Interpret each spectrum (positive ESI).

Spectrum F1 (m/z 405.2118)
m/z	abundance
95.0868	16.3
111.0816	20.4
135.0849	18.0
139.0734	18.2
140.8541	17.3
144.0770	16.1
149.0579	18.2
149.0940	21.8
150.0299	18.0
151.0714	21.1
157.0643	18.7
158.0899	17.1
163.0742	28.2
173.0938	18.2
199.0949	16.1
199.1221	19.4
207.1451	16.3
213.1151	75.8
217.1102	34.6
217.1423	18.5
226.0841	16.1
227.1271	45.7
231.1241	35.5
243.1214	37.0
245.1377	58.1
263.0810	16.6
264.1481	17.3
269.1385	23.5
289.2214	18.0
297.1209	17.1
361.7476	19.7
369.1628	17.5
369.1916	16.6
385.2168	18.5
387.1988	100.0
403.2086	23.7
The ion is C19H33O9+. A better scan would help confirm this. tR 3.9 min.

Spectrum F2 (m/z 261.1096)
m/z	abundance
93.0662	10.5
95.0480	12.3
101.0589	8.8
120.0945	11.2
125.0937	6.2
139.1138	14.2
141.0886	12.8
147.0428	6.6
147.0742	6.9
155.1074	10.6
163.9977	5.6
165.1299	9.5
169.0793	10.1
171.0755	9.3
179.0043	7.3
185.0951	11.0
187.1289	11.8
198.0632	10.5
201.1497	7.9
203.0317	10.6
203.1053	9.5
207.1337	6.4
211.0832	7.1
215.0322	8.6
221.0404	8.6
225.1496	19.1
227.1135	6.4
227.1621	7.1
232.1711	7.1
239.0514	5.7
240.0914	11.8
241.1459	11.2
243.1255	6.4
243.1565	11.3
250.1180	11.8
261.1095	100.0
Tentative composition C13H18NaO4+. This ion alone may not settle the call. tR 4.0 min.

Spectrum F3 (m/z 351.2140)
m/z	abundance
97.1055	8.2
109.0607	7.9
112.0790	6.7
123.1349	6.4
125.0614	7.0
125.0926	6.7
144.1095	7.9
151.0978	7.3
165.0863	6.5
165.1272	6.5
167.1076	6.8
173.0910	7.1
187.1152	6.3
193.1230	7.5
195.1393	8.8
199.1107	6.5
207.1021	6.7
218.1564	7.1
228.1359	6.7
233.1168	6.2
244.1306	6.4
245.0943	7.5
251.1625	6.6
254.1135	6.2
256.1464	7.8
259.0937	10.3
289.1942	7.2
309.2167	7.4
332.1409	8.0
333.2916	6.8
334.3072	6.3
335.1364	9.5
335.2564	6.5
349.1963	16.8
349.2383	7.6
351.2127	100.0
Tentative composition C18H32NaO5+. This ion alone may not settle the call. tR 4.5 min.

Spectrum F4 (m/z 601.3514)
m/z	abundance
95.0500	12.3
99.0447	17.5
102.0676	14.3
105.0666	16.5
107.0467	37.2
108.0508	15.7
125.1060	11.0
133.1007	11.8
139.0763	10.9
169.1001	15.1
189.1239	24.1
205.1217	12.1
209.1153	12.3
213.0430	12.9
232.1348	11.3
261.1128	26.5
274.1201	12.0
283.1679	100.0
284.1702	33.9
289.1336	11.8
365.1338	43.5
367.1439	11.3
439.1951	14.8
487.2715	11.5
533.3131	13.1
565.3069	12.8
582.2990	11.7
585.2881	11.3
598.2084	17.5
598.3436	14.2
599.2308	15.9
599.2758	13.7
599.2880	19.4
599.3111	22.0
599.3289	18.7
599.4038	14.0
Tentative composition C38H49O6+. A better scan would help confirm this. Much of the strong signal is not assigned to this ion. tR 4.4 min.

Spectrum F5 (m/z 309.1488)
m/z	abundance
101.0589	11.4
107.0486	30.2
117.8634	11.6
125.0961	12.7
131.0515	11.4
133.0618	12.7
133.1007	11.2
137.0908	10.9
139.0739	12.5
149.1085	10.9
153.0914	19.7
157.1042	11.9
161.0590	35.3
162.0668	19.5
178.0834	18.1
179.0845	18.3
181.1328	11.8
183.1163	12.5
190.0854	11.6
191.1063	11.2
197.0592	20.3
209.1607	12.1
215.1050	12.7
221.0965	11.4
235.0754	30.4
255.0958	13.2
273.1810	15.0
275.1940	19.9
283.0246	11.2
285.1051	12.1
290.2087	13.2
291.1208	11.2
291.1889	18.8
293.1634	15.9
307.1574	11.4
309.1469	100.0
Tentative composition C20H21O3+. tR 4.0 min.

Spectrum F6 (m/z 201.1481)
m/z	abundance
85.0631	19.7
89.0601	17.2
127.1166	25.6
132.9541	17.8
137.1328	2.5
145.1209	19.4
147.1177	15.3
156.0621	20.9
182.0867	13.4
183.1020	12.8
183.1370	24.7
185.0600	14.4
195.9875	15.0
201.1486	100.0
Tentative composition C11H21O3+. A better scan would help confirm this. tR 4.3 min.

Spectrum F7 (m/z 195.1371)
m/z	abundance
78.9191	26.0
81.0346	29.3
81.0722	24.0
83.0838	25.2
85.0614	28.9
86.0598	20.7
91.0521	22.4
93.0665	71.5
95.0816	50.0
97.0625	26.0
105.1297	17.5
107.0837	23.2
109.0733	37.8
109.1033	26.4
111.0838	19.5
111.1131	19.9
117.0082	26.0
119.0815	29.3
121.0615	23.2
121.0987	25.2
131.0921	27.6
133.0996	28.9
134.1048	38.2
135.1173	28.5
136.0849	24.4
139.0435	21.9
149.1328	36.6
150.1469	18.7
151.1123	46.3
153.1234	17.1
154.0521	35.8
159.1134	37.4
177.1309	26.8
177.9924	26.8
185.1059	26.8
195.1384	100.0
The ion is C12H19O2+. A better scan would help confirm this. Much of the strong signal is not assigned to this ion. tR 4.3 min.

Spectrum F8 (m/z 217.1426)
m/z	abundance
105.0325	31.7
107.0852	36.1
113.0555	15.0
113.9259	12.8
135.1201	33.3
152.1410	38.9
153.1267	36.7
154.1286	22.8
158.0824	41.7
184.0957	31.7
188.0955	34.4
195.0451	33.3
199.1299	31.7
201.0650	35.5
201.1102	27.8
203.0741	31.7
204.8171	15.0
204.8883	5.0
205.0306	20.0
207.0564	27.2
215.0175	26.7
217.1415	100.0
Tentative composition C11H21O4+. A better scan would help confirm this. tR 4.0 min.

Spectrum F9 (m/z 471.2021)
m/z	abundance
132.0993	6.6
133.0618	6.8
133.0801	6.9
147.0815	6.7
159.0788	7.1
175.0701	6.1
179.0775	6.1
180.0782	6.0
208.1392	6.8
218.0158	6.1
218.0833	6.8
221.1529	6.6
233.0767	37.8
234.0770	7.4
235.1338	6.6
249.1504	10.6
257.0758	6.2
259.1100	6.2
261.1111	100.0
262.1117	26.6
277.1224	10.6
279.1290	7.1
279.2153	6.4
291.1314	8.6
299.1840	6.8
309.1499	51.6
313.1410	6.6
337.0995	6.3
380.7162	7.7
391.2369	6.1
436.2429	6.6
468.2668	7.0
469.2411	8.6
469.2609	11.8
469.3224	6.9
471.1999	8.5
Tentative composition C24H32NaO8+. A better scan would help confirm this. Confidence 0.80. tR 4.1 min.
Annotated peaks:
- 133.0618 C7H10NaO+
- 159.0788 C11H11O+
- 221.1529 C14H21O2+
- 233.0767 C11H14NaO4+
- 257.0758 C13H14NaO4+
- 259.1100 C19H15O+
- 261.1111 C15H17O4+
- 299.1840 C16H27O5+
- 471.1999 precursor

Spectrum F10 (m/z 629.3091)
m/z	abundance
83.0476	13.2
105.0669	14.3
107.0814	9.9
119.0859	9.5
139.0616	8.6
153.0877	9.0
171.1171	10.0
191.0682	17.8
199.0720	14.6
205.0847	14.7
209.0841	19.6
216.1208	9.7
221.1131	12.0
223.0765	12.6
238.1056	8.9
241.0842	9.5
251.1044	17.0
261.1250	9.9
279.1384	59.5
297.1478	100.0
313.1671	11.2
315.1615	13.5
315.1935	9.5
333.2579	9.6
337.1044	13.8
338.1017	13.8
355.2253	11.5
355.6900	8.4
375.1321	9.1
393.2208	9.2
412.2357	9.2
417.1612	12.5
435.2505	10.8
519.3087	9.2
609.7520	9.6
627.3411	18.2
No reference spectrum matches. No confident formula. Small ions: 171.1171 C13H15+, 119.0859 C9H11+. tR 3.9 min.

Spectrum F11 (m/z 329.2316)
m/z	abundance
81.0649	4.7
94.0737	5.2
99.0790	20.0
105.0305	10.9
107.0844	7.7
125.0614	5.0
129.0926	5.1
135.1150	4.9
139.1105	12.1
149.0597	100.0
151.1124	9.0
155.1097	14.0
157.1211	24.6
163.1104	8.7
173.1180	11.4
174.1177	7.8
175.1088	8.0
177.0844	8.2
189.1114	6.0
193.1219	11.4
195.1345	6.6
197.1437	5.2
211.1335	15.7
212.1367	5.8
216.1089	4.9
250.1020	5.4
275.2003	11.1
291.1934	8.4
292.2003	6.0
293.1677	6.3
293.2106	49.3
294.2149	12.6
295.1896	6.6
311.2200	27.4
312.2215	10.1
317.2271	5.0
The ion is C18H33O5+. A better scan would help confirm this. Confidence 0.93. tR 4.5 min.
Annotated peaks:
- 107.0844 C8H11+
- 139.1105 C9H15O+
- 149.0597 C9H9O2+
- 157.1211 C9H17O2+
- 163.1104 C11H15O+
- 189.1114 C9H17O4+
- 275.2003 C18H27O2+ (3 H2O lost)
- 293.2106 C18H29O3+ (2 H2O lost)
- 295.1896 C17H27O4+ (CH6O lost)
- 311.2200 C18H31O4+ (H2O lost)

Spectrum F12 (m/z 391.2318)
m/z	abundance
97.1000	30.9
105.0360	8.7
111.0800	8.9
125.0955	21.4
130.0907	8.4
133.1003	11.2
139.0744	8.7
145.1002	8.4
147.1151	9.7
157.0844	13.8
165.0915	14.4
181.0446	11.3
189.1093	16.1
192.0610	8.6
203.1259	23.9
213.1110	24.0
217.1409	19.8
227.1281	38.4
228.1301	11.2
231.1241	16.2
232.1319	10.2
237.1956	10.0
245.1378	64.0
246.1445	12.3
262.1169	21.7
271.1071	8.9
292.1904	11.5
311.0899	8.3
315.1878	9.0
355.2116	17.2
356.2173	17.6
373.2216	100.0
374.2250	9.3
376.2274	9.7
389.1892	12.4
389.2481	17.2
Tentative composition C19H35O8+. tR 4.0 min.
Annotated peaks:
- 97.1000 C7H13+
- 111.0800 C7H11O+
- 125.0955 C8H13O+
- 133.1003 C10H13+
- 139.0744 C8H11O2+
- 145.1002 C11H13+
- 157.0844 C8H13O3+
- 203.1259 C10H19O4+
- 213.1110 C11H17O4+
- 227.1281 C12H19O4+
- 245.1378 C12H21O5+
- 355.2116 C19H31O6+ (2 H2O lost)
- 356.2173 C19H32O6+•
- 373.2216 C19H33O7+ (H2O lost)

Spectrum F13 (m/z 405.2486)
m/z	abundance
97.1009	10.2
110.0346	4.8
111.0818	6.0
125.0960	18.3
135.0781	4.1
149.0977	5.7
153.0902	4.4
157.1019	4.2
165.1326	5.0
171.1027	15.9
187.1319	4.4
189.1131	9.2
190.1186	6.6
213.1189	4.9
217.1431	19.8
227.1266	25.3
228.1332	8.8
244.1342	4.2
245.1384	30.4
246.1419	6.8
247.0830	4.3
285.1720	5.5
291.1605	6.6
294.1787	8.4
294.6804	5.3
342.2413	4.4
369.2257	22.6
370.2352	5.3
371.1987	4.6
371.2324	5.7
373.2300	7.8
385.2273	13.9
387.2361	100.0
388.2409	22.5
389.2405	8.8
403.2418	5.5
Tentative composition C20H37O8+. tR 4.3 min.
Annotated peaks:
- 97.1009 C7H13+
- 125.0960 C8H13O+
- 153.0902 C9H13O2+
- 187.1319 C10H19O3+
- 217.1431 C11H21O4+
- 227.1266 C12H19O4+
- 245.1384 C12H21O5+
- 369.2257 C20H33O6+ (2 H2O lost)
- 387.2361 C20H35O7+ (H2O lost)

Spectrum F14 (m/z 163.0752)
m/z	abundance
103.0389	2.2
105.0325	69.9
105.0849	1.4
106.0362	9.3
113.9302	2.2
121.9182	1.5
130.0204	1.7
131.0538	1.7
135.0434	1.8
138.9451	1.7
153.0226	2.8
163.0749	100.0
Likely formula C10H10O2 ([M+H]+, ion C10H11O2+). Confidence 0.75. tR 4.2 min.
Possible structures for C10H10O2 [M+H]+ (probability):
- [6-(2-methoxyethenyl)cyclohexa-2,4-dien-1-ylidene]methanone, COC=CC1C=CC=CC1=C=O, p=30%
- Benzoylacetone, CC(=O)CC(=O)c1ccccc1, p=14%
- 1-(7-methoxycyclohepta-1,3,4,6-tetraen-1-yl)ethanone, COC1=CC=C=CC=C1C(C)=O, p=10%
- Allyl benzoate, C=CCOC(=O)c1ccccc1, p=6%
- something else, p=40%
Annotated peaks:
- 105.0325 C7H5O+ (C3H6O lost)
- 163.0749 precursor

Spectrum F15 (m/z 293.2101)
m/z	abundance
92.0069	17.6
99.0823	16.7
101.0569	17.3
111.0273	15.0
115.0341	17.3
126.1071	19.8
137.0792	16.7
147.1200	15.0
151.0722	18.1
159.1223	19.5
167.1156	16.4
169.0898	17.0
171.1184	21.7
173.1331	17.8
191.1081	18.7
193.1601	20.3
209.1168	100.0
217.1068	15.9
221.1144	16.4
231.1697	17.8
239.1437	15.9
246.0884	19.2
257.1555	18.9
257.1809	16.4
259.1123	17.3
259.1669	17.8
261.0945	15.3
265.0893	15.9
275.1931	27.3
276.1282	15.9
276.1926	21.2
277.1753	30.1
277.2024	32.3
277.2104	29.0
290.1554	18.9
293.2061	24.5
Tentative composition C18H29O3+. A better scan would help confirm this. Much of the strong signal is not assigned to this ion. tR 3.9 min.

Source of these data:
Sample origin: Homo sapiens
Acquired on: maXis
Preparation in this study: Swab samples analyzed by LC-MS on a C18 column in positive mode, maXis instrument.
Sample: material: skin swab, chest; method: C18 column, positive mode, maXis
Study: Surferbiome London
Accession: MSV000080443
